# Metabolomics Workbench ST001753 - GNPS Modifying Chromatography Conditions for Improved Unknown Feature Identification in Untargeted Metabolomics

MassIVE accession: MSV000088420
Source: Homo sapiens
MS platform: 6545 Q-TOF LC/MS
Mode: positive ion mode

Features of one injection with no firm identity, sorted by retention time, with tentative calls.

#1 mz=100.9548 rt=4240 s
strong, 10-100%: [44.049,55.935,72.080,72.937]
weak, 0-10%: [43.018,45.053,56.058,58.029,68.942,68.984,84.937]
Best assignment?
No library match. No formula scored well.

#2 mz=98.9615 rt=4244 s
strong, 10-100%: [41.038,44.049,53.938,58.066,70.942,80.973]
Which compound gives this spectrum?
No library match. No formula scored well.

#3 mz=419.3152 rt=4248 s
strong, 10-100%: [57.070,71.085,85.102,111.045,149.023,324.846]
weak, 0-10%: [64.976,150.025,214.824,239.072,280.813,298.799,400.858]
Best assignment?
Ion formula probably C26H43O4+. The call may need more than this one scan.
Annotated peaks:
- 57.070 C4H9+
- 71.085 C5H11+
- 85.102 C6H13+
- 149.023 C8H5O3+

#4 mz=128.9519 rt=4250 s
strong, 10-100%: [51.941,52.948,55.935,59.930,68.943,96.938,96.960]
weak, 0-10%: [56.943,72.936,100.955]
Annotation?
Reads as inorganic or metal-containing ion.

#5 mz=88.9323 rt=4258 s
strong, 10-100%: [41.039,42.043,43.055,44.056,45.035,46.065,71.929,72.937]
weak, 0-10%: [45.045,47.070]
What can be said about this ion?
Reads as iron adduct ion (FeHO2+).

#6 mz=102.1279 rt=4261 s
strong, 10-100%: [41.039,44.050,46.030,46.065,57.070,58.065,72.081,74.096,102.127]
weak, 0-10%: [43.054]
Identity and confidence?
[M+H]+ of C6H15N; a weak lead is Triethylamine, CCN(CC)CC or something close to it.
Chance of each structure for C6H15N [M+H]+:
- Triethylamine, CCN(CC)CC, p=0.47
- other, p=0.53
Annotated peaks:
- 41.039 C3H5+ (loss of C3H11N)
- 43.054 C3H7+ (loss of C3H9N)
- 44.050 C2H6N+ (loss of C4H10)
- 46.065 C2H8N+ (loss of C4H8)
- 57.070 C4H9+ (loss of C2H7N)
- 58.065 C3H8N+ (loss of C3H8)
- 72.081 C4H10N+ (loss of C2H6)
- 74.096 C4H12N+ (loss of C2H4)
- 102.127 precursor

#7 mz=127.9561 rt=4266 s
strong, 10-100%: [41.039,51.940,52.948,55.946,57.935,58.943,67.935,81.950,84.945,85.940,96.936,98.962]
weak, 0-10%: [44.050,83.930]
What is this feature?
Reads as inorganic or metal-containing ion.

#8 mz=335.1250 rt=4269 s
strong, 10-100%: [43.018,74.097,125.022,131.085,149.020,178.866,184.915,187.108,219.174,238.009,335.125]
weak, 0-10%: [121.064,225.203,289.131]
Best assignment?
Ion formula probably C19H20NaO4+.
